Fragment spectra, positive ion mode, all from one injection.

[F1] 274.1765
118.0867, 12 "C5H12NO2+"
129.1026, 100 "C6H13N2O+"
157.0974, 26 "C7H13N2O2+"
[M+H]+ of C12H23N3O4; a weak lead is Gly-Val-Val, CC(C)C(NC(=O)C(NC(=O)CN)C(C)C)C(=O)O or something close to it. (p = 0.63). Retention 1.8 min.
Chance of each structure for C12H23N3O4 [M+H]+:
- Gly-Val-Val, CC(C)C(NC(=O)C(NC(=O)CN)C(C)C)C(=O)O (63%)
- other (37%)

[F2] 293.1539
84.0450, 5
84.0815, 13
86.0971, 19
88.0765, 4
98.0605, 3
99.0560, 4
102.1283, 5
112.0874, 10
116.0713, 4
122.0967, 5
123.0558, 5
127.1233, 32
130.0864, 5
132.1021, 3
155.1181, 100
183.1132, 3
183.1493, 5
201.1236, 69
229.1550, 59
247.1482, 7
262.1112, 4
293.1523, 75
Tentative formulas, best first: C12H25N2O4S+ (96% of fragment height). The first would be C12H24N2O4S as [M+H]+. Under C12H25N2O4S+: main product ions: 247.1482 C11H23N2O2S+, 229.1550 C11H21N2O3+, 201.1236 C9H17N2O3+, 183.1493 C10H19N2O+, 155.1181 C8H15N2O+, 130.0864 C6H12NO2+, 127.1233 C7H15N2+, 123.0558 C6H7N2O+, 122.0967 C8H12N+, 116.0713 C5H10NO2+, 102.1283 C6H16N+, 99.0560 C4H7N2O+, 88.0765 C4H10NO+, 86.0971 C5H12N+, 84.0815 C5H10N+, 84.0450 C4H6NO+. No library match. Retention 2.0 min.

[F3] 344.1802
84.0815, 5 "C5H10N+"
86.0971, 43 "C5H12N+"
87.1004, 3
116.0711, 100 "C5H10NO2+"
130.0865, 3
171.0769, 4
183.1133, 9 "C9H15N2O2+"
196.0607, 7 "C9H10NO4+"
201.1236, 12 "C9H17N2O3+"
213.0870, 5 "C9H13N2O4+"
215.1400, 4 "C10H19N2O3+"
229.1187, 13 "C10H17N2O4+"
231.0978, 16 "C9H15N2O5+"
344.1827, 6 "C15H26N3O6+ precursor"
[M+H]+ of C15H25N3O6; a weak lead is Leu-Asp-Pro, CC(C)CC(N)C(=O)NC(CC(=O)O)C(=O)N1CCCC1C(=O)O or something close to it. (p = 0.52). Retention 1.8 min.
Chance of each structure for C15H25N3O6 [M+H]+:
- Ile-Asp-Pro, CCC(C)C(N)C(=O)NC(CC(=O)O)C(=O)N1CCCC1C(=O)O (18%)
- Leu-Asp-Pro, CC(C)CC(N)C(=O)NC(CC(=O)O)C(=O)N1CCCC1C(=O)O (17%)
- other (65%)

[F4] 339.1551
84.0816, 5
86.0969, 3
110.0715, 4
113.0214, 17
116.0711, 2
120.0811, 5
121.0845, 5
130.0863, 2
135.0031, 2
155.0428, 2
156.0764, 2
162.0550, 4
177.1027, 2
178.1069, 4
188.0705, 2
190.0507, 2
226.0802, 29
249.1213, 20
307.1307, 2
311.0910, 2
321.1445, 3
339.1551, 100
The ion is C16H23N2O6+. Another ion of the same compound would help confirm this. Retention 1.6 min.

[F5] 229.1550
86.0971, 58 "C5H12N+"
116.0710, 100 "C5H10NO2+"
229.1549, 14 "C11H21N2O3+ precursor"
[M+H]+ of C11H20N2O3; a weak lead is H-Ile-Pro-OH, CCC(C)C(N)C(=O)N1CCCC1C(=O)O or something close to it. (p = 0.53). Retention 1.9 min.
Chance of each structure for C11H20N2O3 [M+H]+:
- H-Ile-Pro-OH, CCC(C)C(N)C(=O)N1CCCC1C(=O)O (43%)
- Leucylproline, CC(C)CC(N)C(=O)N1CCCC1C(=O)O (24%)
- other (33%)

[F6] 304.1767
84.0805, 3
86.0971, 4
98.0607, 9 "C5H8NO+"
113.0715, 4 "C5H9N2O+"
116.0711, 10 "C5H10NO2+"
120.0813, 5 "C8H10N+"
145.0972, 4
175.0865, 3
200.1074, 6 "C13H14NO+"
216.1494, 3
217.1339, 28 "C13H17N2O+ (C2H5N3O lost)"
244.1446, 6 "C14H18N3O+ (CH4N2O lost)"
245.1288, 94 "C14H17N2O2+ (CH5N3 lost)"
287.1506, 17 "C15H19N4O2+ (NH3 lost)"
304.1774, 100 "C15H22N5O2+ precursor"
[M+H]+ of C15H21N5O2; probably N=C(N)NCCCC1NC(=O)C(Cc2ccccc2)NC1=O or a near isomer. Likely class: Carboxylic acids and derivatives. (p = 0.74). Retention 2.0 min.
Chance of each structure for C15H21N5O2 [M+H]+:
- N=C(N)NCCCC1NC(=O)C(Cc2ccccc2)NC1=O (74%)
- other (26%)

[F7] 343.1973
84.0816, 9 "C5H10N+"
86.0971, 100 "C5H12N+"
110.0718, 5 "C5H8N3+"
116.0711, 65 "C5H10NO2+"
141.1022, 7 "C7H13N2O+"
146.0605, 19 "C9H8NO+"
155.1179, 6 "C8H15N2O+"
171.0767, 7 "C7H11N2O3+"
182.1293, 11 "C9H16N3O+"
183.1132, 40 "C9H15N2O2+"
195.0770, 7 "C9H11N2O3+"
196.0606, 28 "C9H10NO4+"
200.1396, 20 "C9H18N3O2+"
210.1238, 6 "C10H16N3O2+"
211.1080, 21 "C10H15N2O3+"
213.0877, 11 "C9H13N2O4+"
228.1346, 68 "C10H18N3O3+"
230.1142, 10 "C9H16N3O4+"
267.0894, 11
281.1495, 5 "C14H21N2O4+ (CH6N2O lost)"
325.1852, 6
326.1042, 6
[M+H]+ of C15H26N4O5; a weak lead is Leu-Asn-Pro, CC(C)CC(N)C(=O)NC(CC(N)=O)C(=O)N1CCCC1C(=O)O or something close to it. Likely class: Polypeptides. (p = 0.52). Retention 1.9 min.
Chance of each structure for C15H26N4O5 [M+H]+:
- Leu-Asn-Pro, CC(C)CC(N)C(=O)NC(CC(N)=O)C(=O)N1CCCC1C(=O)O (52%)
- Ile-Asn-Pro, CCC(C)C(N)C(=O)NC(CC(N)=O)C(=O)N1CCCC1C(=O)O (8%)
- other (40%)

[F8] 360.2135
84.0815, 8 "C5H10N+"
86.0971, 94 "C5H12N+"
102.0558, 4
116.0711, 6 "C5H10NO2+"
129.1031, 5 "C6H13N2O+"
130.0504, 5 "C5H8NO3+"
148.0606, 23 "C5H10NO4+"
156.0270, 4
185.1652, 100 "C10H21N2O+"
212.1035, 4
213.1600, 48 "C11H21N2O2+"
247.1284, 5 "C10H19N2O5+"
261.1445, 19 "C11H21N2O5+ (C5H9NO lost)"
[M+H]+ of C16H29N3O6; a weak lead is Ile-Val-Glu, CCC(C)C(N)C(=O)NC(C(=O)NC(CCC(=O)O)C(=O)O)C(C)C or something close to it. (p = 0.52). Retention 1.7 min.
Chance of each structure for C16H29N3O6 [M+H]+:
- Leu-Val-Glu, CC(C)CC(N)C(=O)NC(C(=O)NC(CCC(=O)O)C(=O)O)C(C)C (18%)
- Ile-Val-Glu, CCC(C)C(N)C(=O)NC(C(=O)NC(CCC(=O)O)C(=O)O)C(C)C (9%)
- Val-Leu-Glu, CC(C)CC(NC(=O)C(N)C(C)C)C(=O)NC(CCC(=O)O)C(=O)O (4%)
- other (69%)

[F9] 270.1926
86.0971, 3
98.0606, 6 "C5H8NO+"
182.1653, 3
183.1494, 22 "C10H19N2O+ (C2H5N3O lost)"
210.1605, 3
211.1443, 82 "C11H19N2O2+ (CH5N3 lost)"
253.1663, 14 "C12H21N4O2+ (NH3 lost)"
270.1927, 100 "C12H24N5O2+ precursor"
[M+H]+ of C12H23N5O2; a weak lead is cyclo(L-Leu-Arg), CC(C)CC1NC(=O)C(CCCNC(=N)N)NC1=O or something close to it. (p = 0.51). Retention 1.7 min.
Chance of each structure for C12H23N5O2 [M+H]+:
- cyclo(L-Leu-Arg), CC(C)CC1NC(=O)C(CCCNC(=N)N)NC1=O (36%)
- CCC(C)C1NC(=O)C(CCCNC(=N)N)NC1=O (in silico) (8%)
- other (56%)

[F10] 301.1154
84.0815, 11 "C5H10N+"
86.0972, 8 "C5H12N+"
110.0714, 2
111.0555, 2
112.1123, 2
116.0712, 7 "C5H10NO2+"
128.0707, 2 "C6H10NO2+"
129.1027, 5 "C6H13N2O+"
130.0863, 3 "C6H12NO2+"
138.0529, 16 "C5H9NNaO2+"
142.0866, 11 "C7H12NO2+"
157.0611, 2
158.1180, 5 "C8H16NO2+"
170.0424, 4 "C5H9NNaO4+"
204.0635, 58 "C9H11NNaO3+ (C5H7NO lost)"
255.1339, 2
255.1914, 6
265.1219, 3
266.0660, 2
283.1304, 3
283.1649, 2
301.1167, 100 "C14H18N2NaO4+ precursor"
Ion C14H18N2NaO4+, likely [M+Na]+ of C14H18N2O4; structure open. Likely class: Carboxylic acids and derivatives. (p = 0.80). Retention 2.0 min.
Chance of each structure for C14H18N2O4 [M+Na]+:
- prolyltyrosine, O=C(O)C(Cc1ccc(O)cc1)NC(=O)C1CCCN1 (33%)
- tyrosyl-proline, NC(Cc1ccc(O)cc1)C(=O)N1CCCC1C(=O)O (3%)
- other (64%)

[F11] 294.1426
84.0814, 4 "C5H10N+"
86.0973, 4 "C5H12N+"
98.0218, 2
102.0556, 8 "C4H8NO2+"
116.0712, 2
120.0811, 3 "C8H10N+"
129.1026, 2
138.0530, 27 "C5H9NNaO2+"
197.0901, 59 "C7H14N2NaO3+ (C5H7NO lost)"
231.0331, 3
248.0489, 2
249.1954, 3
253.1526, 3
276.1263, 2
276.1810, 6
294.1429, 100 "C12H21N3NaO4+ precursor"
[M+Na]+ of C12H21N3O4; a weak lead is Gly-Val-Pro, CC(C)C(NC(=O)CN)C(=O)N1CCCC1C(=O)O or something close to it. Likely class: Carboxylic acids and derivatives. (p = 0.54). Retention 1.5 min.
Chance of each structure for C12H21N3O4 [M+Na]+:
- Gly-Val-Pro, CC(C)C(NC(=O)CN)C(=O)N1CCCC1C(=O)O (54%)
- other (46%)

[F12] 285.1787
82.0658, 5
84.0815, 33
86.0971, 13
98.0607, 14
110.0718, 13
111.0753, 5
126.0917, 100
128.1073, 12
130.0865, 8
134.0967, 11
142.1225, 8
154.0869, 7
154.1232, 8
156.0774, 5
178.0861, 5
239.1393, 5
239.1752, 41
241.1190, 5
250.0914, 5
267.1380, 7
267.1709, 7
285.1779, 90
Fragments with one fitting formula: 128.1073 C7H14NO+, 86.0971 C5H12N+, 84.0815 C5H10N+, 82.0658 C5H8N+. No confident formula. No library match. Retention 1.7 min.

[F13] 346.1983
84.0815, 4 "C5H10N+"
86.0971, 97 "C5H12N+"
116.0710, 5 "C5H10NO2+"
185.1651, 100 "C10H21N2O+"
213.1601, 43 "C11H21N2O2+"
247.1310, 14 "C13H17N3O2+•"
Ion C15H28N3O6+, likely [M+H]+ of C15H27N3O6; structure open. (p = 0.99). Retention 1.6 min.
Chance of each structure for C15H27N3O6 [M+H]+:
- Leu-Val-Asp, CC(C)CC(N)C(=O)NC(C(=O)NC(CC(=O)O)C(=O)O)C(C)C (30%)
- Ile-Val-Asp, CCC(C)C(N)C(=O)NC(C(=O)NC(CC(=O)O)C(=O)O)C(C)C (10%)
- other (60%)

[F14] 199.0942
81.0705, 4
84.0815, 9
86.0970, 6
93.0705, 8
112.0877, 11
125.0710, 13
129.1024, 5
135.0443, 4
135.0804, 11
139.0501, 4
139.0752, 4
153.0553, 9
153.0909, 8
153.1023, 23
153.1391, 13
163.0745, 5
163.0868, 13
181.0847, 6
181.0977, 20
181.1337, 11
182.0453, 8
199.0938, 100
Mass differences fit H2O to 181.0847. Fragments with one fitting formula: 153.0553 C8H9O3+, 139.0501 C6H7N2O2+. No confident formula. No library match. Retention 1.7 min.

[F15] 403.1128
84.0816, 9 "C5H10N+"
86.0972, 7 "C5H12N+"
116.0709, 4
134.0967, 13 "C9H12N+"
139.0391, 3
150.0552, 10 "C8H8NO2+"
152.0710, 10 "C8H10NO2+"
162.0552, 87 "C9H8NO2+"
178.0502, 22 "C9H8NO3+"
181.0497, 10 "C9H9O4+"
197.1286, 6
198.0764, 18 "C9H12NO4+"
204.0658, 10 "C11H10NO3+"
280.0844, 18 "C16H12N2O3+•"
294.0763, 14 "C17H12NO4+"
311.1025, 4
321.0873, 10 "C18H13N2O4+ (CH6O4 lost)"
322.0714, 24 "C18H12NO5+ (CH7NO3 lost)"
339.0980, 100 "C18H15N2O5+ (CH2O2 + H2O lost)"
357.1082, 10 "C18H17N2O6+ (CH2O2 lost)"
385.1033, 16 "C19H17N2O7+ (H2O lost)"
403.1133, 56 "C19H19N2O8+ precursor"
Ion C19H19N2O8+, likely [M+H]+ of C19H18N2O8; structure open. (p = 0.75). Retention 2.0 min.

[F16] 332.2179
84.0814, 5 "C5H10N+"
86.0971, 100 "C5H12N+"
120.0660, 5 "C4H10NO3+"
185.1652, 78 "C10H21N2O+"
199.1809, 7 "C11H23N2O+"
201.1236, 4 "C9H17N2O3+"
202.0866, 4
213.1600, 32 "C11H21N2O2+"
215.1393, 6 "C10H19N2O3+"
219.1343, 4 "C9H19N2O4+"
314.2098, 5 "C15H28N3O4+ (H2O lost)"
[M+H]+ of C15H29N3O5; a weak lead is Leu-Val-Thr, CC(C)CC(N)C(=O)NC(C(=O)NC(C(=O)O)C(C)O)C(C)C or something close to it. (p = 0.50). Retention 2.0 min.
Chance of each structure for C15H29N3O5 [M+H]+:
- Leu-Val-Thr, CC(C)CC(N)C(=O)NC(C(=O)NC(C(=O)O)C(C)O)C(C)C (9%)
- Val-Leu-Thr, CC(C)CC(NC(=O)C(N)C(C)C)C(=O)NC(C(=O)O)C(C)O (5%)
- Ile-Val-Thr, CCC(C)C(N)C(=O)NC(C(=O)NC(C(=O)O)C(C)O)C(C)C (4%)
- other (82%)

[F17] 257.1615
100.0750, 8 "C5H10NO+"
116.0711, 11 "C5H10NO2+"
142.0978, 10 "C6H12N3O+"
160.1084, 9 "C6H14N3O2+ (C5H7NO lost)"
197.1288, 37 "C10H17N2O2+ (CH4N2O lost)"
198.1129, 99 "C10H16NO3+ (CH5N3 lost)"
221.1292, 4
239.1398, 9
240.1962, 5
257.1620, 100 "C11H21N4O3+ precursor"
The ion is C11H21N4O3+. Likely class: Carboxylic acids and derivatives. A better scan would help confirm this. (p = 0.92). Retention 2.0 min.

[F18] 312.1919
91.0549, 4
100.0763, 6 "C5H10NO+"
116.0711, 32 "C5H10NO2+"
120.0812, 10 "C8H10N+"
130.0654, 5 "C9H8N+"
132.0812, 6 "C9H10N+"
145.0737, 6
163.1232, 5 "C10H15N2+"
166.0866, 4
169.1337, 26 "C9H17N2O+"
174.0919, 3
178.0865, 3
197.1287, 23 "C10H17N2O2+"
213.1237, 100 "C10H17N2O3+ (C5H9NO lost)"
215.1390, 3
222.1718, 4
248.1283, 23 "C14H18NO3+ (CH8N2O lost)"
276.1234, 29
294.1339, 37
295.1651, 14 "C15H23N2O4+ (NH3 lost)"
312.1933, 19 "C15H26N3O4+ precursor"
[M+H]+ of C15H25N3O4; probably Val-pro-pro, CC(C)C(N)C(=O)N1CCCC1C(=O)N1CCCC1C(=O)O or a near isomer. (p = 0.86). Retention 2.0 min.
Chance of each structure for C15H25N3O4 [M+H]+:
- Val-pro-pro, CC(C)C(N)C(=O)N1CCCC1C(=O)N1CCCC1C(=O)O (46%)
- other (54%)

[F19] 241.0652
98.0606, 16 "C5H8NO+"
126.0552, 5 "C6H8NO2+"
144.0810, 100 "C10H10N+ (piece *CCc1c[nH]c2ccccc12)"
161.1076, 10 "C10H13N2+ (piece *NCCc1c[nH]c2ccccc12)"
224.0379, 4
[M+H]+ of C10H12N2O3S, probably 2-(1H-indol-3-yl)ethylsulfamic acid, O=S(=O)(O)NCCc1c[nH]c2ccccc12. (p = 0.74). Retention 1.9 min.
Chance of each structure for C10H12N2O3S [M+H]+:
- 2-(1H-indol-3-yl)ethylsulfamic acid, O=S(=O)(O)NCCc1c[nH]c2ccccc12 (74%)
- other (26%)

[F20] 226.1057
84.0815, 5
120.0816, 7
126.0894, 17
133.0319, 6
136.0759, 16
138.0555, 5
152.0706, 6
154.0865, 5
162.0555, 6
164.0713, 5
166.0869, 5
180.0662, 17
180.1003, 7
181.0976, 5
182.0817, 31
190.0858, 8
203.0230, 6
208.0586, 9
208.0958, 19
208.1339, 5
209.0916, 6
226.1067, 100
Tentative composition C9H17NNaO4+. Retention 1.6 min.

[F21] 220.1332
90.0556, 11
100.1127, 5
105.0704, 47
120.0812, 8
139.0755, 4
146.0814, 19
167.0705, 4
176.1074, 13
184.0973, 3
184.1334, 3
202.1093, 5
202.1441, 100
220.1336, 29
Tentative composition C13H18NO2+. A better scan would help confirm this. Much of the strong signal is not assigned to this ion. Retention 1.9 min.

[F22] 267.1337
84.0450, 5 "C4H6NO+"
86.0970, 4
101.0715, 5 "C4H9N2O+"
112.0874, 5
120.0812, 77 "C8H10N+"
137.0598, 4 "C8H9O2+"
166.0865, 100 "C9H12NO2+"
176.1071, 3
181.0974, 7 "C9H13N2O2+ (C4H6O2 lost)"
203.1181, 4
221.0633, 4
221.1286, 20 "C12H17N2O2+ (CH2O2 lost)"
249.1238, 13 "C13H17N2O3+ (H2O lost)"
250.1443, 6
267.1335, 56 "C13H19N2O4+ precursor"
[M+H]+ of C13H18N2O4; probably H-Thr-Phe-OH, CC(O)C(N)C(=O)NC(Cc1ccccc1)C(=O)O or a near isomer. (p = 0.85). Retention 1.9 min.
Chance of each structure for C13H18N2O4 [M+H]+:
- H-Thr-Phe-OH, CC(O)C(N)C(=O)NC(Cc1ccccc1)C(=O)O (85%)
- other (15%)

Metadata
Organism or sample type: Mus musculus
MS platform: Q Exactive
Study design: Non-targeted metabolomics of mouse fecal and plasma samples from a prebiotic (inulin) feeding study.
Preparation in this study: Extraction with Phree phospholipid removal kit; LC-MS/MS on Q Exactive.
Treatment: inulin prebiotic
Extract: Phree phospholipid removal kit
Material: feces
Study: Plasma and Fecal Samples
